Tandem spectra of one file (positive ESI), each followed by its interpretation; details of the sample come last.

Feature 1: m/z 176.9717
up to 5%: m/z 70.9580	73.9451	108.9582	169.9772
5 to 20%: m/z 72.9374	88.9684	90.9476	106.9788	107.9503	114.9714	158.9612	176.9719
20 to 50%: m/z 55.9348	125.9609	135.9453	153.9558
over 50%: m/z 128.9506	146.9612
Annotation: Likely inorganic or metal-containing ion. Confidence 0.80. It comes off at 4.4 min.

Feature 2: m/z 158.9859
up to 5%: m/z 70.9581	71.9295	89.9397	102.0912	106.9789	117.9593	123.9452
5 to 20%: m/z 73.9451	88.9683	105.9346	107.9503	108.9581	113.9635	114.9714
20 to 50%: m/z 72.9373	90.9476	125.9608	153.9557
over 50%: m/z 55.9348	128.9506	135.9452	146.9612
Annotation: Likely inorganic or metal-containing ion. Confidence 0.80. It comes off at 7.0 min.

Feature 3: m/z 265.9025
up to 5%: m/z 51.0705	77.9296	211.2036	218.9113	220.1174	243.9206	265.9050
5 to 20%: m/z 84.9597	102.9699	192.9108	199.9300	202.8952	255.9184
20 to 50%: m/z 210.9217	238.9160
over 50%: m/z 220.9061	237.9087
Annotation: Likely inorganic or metal-containing ion. Confidence 0.80. It comes off at 4.5 min.

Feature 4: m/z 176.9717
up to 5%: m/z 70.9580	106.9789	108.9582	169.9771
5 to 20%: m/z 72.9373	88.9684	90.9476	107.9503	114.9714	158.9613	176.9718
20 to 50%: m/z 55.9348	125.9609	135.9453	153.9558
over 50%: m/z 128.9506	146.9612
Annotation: Likely inorganic or metal-containing ion. Confidence 0.80. It comes off at 3.3 min.

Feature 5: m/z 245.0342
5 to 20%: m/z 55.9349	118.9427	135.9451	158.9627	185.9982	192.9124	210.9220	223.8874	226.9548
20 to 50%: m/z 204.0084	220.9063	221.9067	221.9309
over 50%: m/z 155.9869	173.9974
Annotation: Likely inorganic or metal-containing ion. Confidence 0.80. It comes off at 0.6 min.

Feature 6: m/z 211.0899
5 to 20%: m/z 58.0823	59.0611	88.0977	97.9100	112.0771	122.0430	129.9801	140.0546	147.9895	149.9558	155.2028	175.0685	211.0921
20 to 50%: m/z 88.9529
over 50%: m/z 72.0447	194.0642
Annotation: Mass differences fit NH3 to 194.0642. Candidate ion formulas, none certain: C10H15N2OS+ 0.51. If right, neutral C10H14N2OS, [M+H]+. Assuming C10H15N2OS+: main product ions: 194.0642 C10H12NOS+, 72.0447 C3H6NO+, 59.0611 C2H7N2+. It comes off at 5.6 min.

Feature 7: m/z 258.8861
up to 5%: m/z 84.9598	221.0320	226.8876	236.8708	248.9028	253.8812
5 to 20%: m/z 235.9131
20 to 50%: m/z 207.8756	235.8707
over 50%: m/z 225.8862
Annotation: Probably not a sample metabolite as such: iron adduct ion, Fe2C4H5NO5+. Confidence 0.76. It comes off at 1.4 min.

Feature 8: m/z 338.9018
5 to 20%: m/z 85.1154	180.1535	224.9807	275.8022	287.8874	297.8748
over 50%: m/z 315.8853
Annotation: Likely inorganic or metal-containing ion. Confidence 0.80. It comes off at 5.7 min.

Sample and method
Acquired on: Q Exactive
Sample metadata: method: Luna 1.6 um C18 PS; run type: blank
Project: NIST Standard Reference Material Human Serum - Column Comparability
